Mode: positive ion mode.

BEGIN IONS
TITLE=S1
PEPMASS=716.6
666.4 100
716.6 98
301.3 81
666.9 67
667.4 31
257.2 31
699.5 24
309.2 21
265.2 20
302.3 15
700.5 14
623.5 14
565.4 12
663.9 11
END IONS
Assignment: Tentative composition C36H78NO12+. The call may need more than this one scan. Elutes at 8.2 min.

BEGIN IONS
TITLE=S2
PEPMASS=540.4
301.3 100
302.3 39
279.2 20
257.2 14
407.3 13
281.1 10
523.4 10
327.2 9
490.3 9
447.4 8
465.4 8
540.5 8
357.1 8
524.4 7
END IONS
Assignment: Tentative composition C28H62NO8+. Elutes at 8.3 min.

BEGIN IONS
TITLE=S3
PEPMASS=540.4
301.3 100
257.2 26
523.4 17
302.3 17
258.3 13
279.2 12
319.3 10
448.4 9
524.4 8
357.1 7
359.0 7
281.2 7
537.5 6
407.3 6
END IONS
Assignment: Tentative composition C28H62NO8+. Elutes at 8.4 min.

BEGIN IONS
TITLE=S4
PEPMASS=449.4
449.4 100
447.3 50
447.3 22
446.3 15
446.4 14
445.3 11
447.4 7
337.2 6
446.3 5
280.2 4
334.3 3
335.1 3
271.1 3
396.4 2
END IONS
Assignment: Tentative composition C26H50NaO4+. Elutes at 10.9 min.

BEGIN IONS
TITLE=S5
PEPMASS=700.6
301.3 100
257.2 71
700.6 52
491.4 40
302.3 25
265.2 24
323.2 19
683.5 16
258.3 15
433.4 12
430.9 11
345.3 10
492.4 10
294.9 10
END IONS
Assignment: Tentative composition C36H78NO11+. The call may need more than this one scan. Elutes at 8.9 min.
Candidates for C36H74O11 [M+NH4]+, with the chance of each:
CCCCCCCCCCCCCCCCOCCOCCOCCOCCOCCOCCOCCOCCOCCOCCO 0.26
not listed 0.74

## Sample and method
Organism or sample type: Fungus (unidentified, possibly Aspergillus)
Sample metadata: setting: brine lake
MassIVE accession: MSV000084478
